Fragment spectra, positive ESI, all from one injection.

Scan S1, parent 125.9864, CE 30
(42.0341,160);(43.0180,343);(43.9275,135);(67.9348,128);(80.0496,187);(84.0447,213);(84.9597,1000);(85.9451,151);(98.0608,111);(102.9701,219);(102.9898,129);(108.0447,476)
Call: Likely inorganic or metal-containing ion. Retention 4.0 min.

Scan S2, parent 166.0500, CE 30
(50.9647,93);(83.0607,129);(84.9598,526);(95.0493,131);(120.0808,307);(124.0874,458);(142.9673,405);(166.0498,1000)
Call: Ion formula C8H8NO3+; adduct and structure open. A better scan would help confirm this. Some main peaks are unassigned, so the spectrum may be mixed. The spectrum may be mixed. Retention 4.0 min.

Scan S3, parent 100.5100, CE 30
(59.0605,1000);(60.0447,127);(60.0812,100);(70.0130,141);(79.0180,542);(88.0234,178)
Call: Unassigned. Retention 4.0 min.

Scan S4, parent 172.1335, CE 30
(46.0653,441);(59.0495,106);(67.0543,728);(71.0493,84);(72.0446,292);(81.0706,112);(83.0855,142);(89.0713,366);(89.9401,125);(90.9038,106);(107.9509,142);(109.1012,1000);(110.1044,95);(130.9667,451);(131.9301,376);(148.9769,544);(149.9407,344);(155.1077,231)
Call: Ion formula C9H18NO2+; adduct and structure open. A better scan would help confirm this. Retention 4.1 min.
Peaks: 46.0653 C2H8N+; 59.0495 C3H7O+; 67.0543 C5H7+; 71.0493 C4H7O+; 72.0446 C3H6NO+; 81.0706 C6H9+ (loss of C3H9NO2); 83.0855 C6H11+ (loss of C3H7NO2); 109.1012 C8H13+ (loss of CH5NO2); 155.1077 C9H15O2+ (loss of NH3)
Possible structures for C9H17NO2 [M+H]+ (probability): gabapentin, NCC1(CC(=O)O)CCCCC1 12%; not listed 88%

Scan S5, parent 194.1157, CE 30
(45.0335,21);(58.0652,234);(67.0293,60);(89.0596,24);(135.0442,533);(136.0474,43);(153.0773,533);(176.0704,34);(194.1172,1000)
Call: Fragments with one fitting formula: 153.0773 C6H9N4O+, 58.0652 C3H8N+. Retention 4.1 min.

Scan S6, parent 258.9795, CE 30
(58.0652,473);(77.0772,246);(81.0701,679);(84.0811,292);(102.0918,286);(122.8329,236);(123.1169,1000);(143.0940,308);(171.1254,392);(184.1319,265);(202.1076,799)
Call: Fragments with one fitting formula: 58.0652 C3H8N+. The spectrum may be mixed. Retention 4.1 min.

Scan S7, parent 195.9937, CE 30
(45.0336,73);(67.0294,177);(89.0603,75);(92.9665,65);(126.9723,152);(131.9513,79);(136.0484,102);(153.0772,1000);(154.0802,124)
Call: Unassigned. Retention 4.1 min.

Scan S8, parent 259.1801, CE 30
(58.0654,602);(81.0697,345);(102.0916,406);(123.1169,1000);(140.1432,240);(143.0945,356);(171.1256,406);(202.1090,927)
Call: Tentative composition C16H23N2O+. This ion alone may not settle the call. The spectrum may be mixed. Retention 4.1 min.
Peaks: 58.0654 C3H8N+; 81.0697 C6H9+; 102.0916 C5H12NO+; 123.1169 C9H15+; 140.1432 C9H18N+

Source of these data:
Instrument: Thermo Orbitrap Exploris 120
Study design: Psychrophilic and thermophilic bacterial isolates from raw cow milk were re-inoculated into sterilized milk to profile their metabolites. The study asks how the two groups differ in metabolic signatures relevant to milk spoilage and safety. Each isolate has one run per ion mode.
Run details: strain: isolate CR2; method: positive ion mode; treatment: thermophilic isolate inoculated, 55 C for 48 hours; group: thermophile; material: sterilized milk culture
Project: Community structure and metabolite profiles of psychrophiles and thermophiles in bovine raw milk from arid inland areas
